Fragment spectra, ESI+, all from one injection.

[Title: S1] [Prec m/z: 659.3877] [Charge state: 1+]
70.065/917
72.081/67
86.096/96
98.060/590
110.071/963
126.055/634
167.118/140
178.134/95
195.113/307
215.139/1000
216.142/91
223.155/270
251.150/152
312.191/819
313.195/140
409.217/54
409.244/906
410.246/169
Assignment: [M+H]+ of C32H50N8O7; a weak lead is CC(C)CC(NC(=O)C(N)Cc1cnc[nH]1)C(=O)N1CCCC1C(=O)N1CCCC1C(=O)N1CCCC1C(=O)NC(C(=O)O)C(C)C or something close to it. Confidence 0.52. Retention 2.3 min.
Chance of each structure for C32H50N8O7 [M+H]+: CC(C)CC(NC(=O)C(N)Cc1cnc[nH]1)C(=O)N1CCCC1C(=O)N1CCCC1C(=O)N1CCCC1C(=O)NC(C(=O)O)C(C)C (0.21); CCC(C)C(NC(=O)C(N)Cc1cnc[nH]1)C(=O)N1CCCC1C(=O)N1CCCC1C(=O)N1CCCC1C(=O)NC(C(=O)O)C(C)C (in silico) (0.10); none of these (0.69)
Peak assignments: 409.244 C20H33N4O5+; 312.191 C15H26N3O4+; 251.150 C12H19N4O2+; 223.155 C11H19N4O+; 215.139 C10H19N2O3+; 195.113 C10H15N2O2+; 178.134 C10H16N3+; 167.118 C9H15N2O+; 126.055 C6H8NO2+; 110.071 C5H8N3+; 98.060 C5H8NO+; 86.096 C5H12N+; 72.081 C4H10N+; 70.065 C4H8N+

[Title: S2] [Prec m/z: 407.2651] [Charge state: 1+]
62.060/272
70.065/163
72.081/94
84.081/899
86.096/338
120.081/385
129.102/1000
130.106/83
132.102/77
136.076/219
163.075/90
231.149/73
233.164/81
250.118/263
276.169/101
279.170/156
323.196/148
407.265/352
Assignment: Ion C21H35N4O4+, likely [M+H]+ of C21H34N4O4; structure open. Confidence 0.93. Retention 2.3 min.
Chance of each structure for C21H34N4O4 [M+H]+: Lys-Leu-Phe, CC(C)CC(NC(=O)C(N)CCCCN)C(=O)NC(Cc1ccccc1)C(=O)O (0.17); Lys-Ile-Phe, CCC(C)C(NC(=O)C(N)CCCCN)C(=O)NC(Cc1ccccc1)C(=O)O (0.12); Leu-Lys-Phe, CC(C)CC(N)C(=O)NC(CCCCN)C(=O)NC(Cc1ccccc1)C(=O)O (0.05); none of these (0.66)
Peak assignments: 407.265 C21H35N4O4+ precursor; 323.196 C17H27N2O4+ loss of C4H8N2; 279.170 C15H23N2O3+ loss of C6H12N2O; 250.118 C12H16N3O3+ loss of C9H19NO; 233.164 C14H21N2O+ loss of C7H14N2O3; 231.149 C14H19N2O+ loss of C7H16N2O3; 163.075 C10H11O2+; 136.076 C8H10NO+; 132.102 C6H14NO2+; 129.102 C6H13N2O+; 120.081 C8H10N+; 86.096 C5H12N+; 84.081 C5H10N+; 72.081 C4H10N+; 70.065 C4H8N+; 62.060 C2H8NO+

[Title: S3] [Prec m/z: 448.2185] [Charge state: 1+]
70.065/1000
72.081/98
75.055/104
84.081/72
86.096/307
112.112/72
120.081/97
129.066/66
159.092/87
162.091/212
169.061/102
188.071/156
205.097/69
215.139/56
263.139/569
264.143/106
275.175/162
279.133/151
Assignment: Low-mass fragments fit 169.061 C7H9N2O3+, 159.092 C10H11N2+, 129.066 C5H9N2O2+, 120.081 C8H10N+, 112.112 C7H14N+, 86.096 C5H12N+, 84.081 C5H10N+, 75.055 C2H7N2O+, 72.081 C4H10N+, 70.065 C4H8N+. Often a marker: 86.096 (leucine or isoleucine immonium), 70.065 (proline immonium); isomers are possible. Formula candidates: C21H30N5O6+ 0.48. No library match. Retention 2.3 min.

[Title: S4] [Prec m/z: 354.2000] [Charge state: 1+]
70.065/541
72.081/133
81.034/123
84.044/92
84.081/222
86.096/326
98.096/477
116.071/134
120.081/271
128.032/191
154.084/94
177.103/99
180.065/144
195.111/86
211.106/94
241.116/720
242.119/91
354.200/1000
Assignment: Ion C15H29N3NaO5+, likely [M+Na]+ of C15H29N3O5; structure open. Confidence 0.87. Retention 2.5 min.
Peak assignments: 354.200 C15H29N3NaO5+ precursor; 241.116 C9H18N2NaO4+ loss of C6H11NO; 211.106 C8H16N2NaO3+ loss of C7H13NO2; 195.111 C8H16N2NaO2+ loss of C7H13NO3; 180.065 C9H10NO3+ loss of C6H19N2NaO2; 177.103 C10H13N2O+ loss of C5H16NNaO4; 154.084 C6H13NNaO2+; 128.032 C3H7NNaO3+; 120.081 C8H10N+; 116.071 C5H10NO2+; 98.096 C6H12N+; 86.096 C5H12N+; 84.081 C5H10N+; 84.044 C4H6NO+; 81.034 C5H5O+; 72.081 C4H10N+; 70.065 C4H8N+

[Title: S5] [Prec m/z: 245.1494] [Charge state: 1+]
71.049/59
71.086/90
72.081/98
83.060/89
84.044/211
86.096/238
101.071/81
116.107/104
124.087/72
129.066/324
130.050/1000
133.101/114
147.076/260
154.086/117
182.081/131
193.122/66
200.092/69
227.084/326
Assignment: [M+H]+ of C11H20N2O4; a weak lead is hexanoylglutamine, CCCCCC(=O)NC(CCC(N)=O)C(=O)O or something close to it. Confidence 0.63. Retention 2.4 min.
Chance of each structure for C11H20N2O4 [M+H]+: hexanoylglutamine, CCCCCC(=O)NC(CCC(N)=O)C(=O)O (0.32); none of these (0.68)
Peak assignments: 200.092 C9H14NO4+ loss of C2H7N; 182.081 C9H12NO3+ loss of C2H9NO; 154.086 C8H12NO2+ loss of C3H9NO2; 147.076 C5H11N2O3+ loss of C6H10O; 133.101 C10H13+ loss of CH8N2O4; 130.050 C5H8NO3+ loss of C6H13NO; 129.066 C5H9N2O2+ loss of C6H12O2; 116.107 C6H14NO+ loss of C5H7NO3; 101.071 C4H9N2O+ loss of C7H12O3; 86.096 C5H12N+ loss of C6H9NO4; 84.044 C4H6NO+ loss of C7H15NO3; 83.060 C4H7N2+ loss of C7H14O4; 72.081 C4H10N+ loss of C7H11NO4; 71.086 C5H11+ loss of C6H10N2O4; 71.049 C4H7O+ loss of C7H14N2O3

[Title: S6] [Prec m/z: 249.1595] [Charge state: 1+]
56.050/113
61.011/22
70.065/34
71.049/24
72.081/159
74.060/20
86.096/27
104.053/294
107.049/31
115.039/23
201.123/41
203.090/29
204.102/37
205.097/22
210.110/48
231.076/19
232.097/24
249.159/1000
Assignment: Mass differences fit C2H7N to 204.102. Low-mass fragments fit 107.049 C7H7O+, 86.096 C5H12N+, 74.060 C3H8NO+, 72.081 C4H10N+, 71.049 C4H7O+, 70.065 C4H8N+, 56.050 C3H6N+. No confident formula. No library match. Retention 2.3 min.

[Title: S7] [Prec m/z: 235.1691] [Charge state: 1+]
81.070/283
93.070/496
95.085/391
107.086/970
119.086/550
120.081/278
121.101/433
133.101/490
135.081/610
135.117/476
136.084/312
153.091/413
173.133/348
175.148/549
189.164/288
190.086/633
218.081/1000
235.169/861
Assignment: Mass differences fit CH2O2 to 189.164, C2H4O2 to 175.148. Low-mass fragments fit 173.133 C13H17+, 135.117 C10H15+, 135.081 C9H11O+, 133.101 C10H13+, 121.101 C9H13+, 119.086 C9H11+, 107.086 C8H11+, 95.085 C7H11+, 93.070 C7H9+, 81.070 C6H9+. No confident formula. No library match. Retention 2.5 min.

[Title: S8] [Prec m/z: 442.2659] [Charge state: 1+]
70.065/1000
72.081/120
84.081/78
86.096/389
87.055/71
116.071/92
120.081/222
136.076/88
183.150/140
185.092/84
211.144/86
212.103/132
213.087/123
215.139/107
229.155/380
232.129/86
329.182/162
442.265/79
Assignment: Ion C20H36N5O6+, likely [M+H]+ of C20H35N5O6; structure open. Confidence 0.85. Retention 2.5 min.
Peak assignments: 442.265 C20H36N5O6+ precursor; 329.182 C14H25N4O5+ loss of C6H11NO; 232.129 C9H18N3O4+; 229.155 C11H21N2O3+; 215.139 C10H19N2O3+; 213.087 C9H13N2O4+; 212.103 C9H14N3O3+; 211.144 C11H19N2O2+; 185.092 C8H13N2O3+; 183.150 C10H19N2O+; 136.076 C8H10NO+; 120.081 C8H10N+; 116.071 C5H10NO2+; 87.055 C3H7N2O+; 86.096 C5H12N+; 84.081 C5H10N+; 72.081 C4H10N+; 70.065 C4H8N+

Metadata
Sample origin: Homo sapiens
Acquired on: Q Exactive
Preparation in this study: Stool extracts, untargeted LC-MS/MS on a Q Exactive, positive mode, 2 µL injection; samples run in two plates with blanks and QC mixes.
Material: stool
Clinical group: schizophrenia
Method: positive mode, Q Exactive
Dataset: Schizophrenia and aging study
Repository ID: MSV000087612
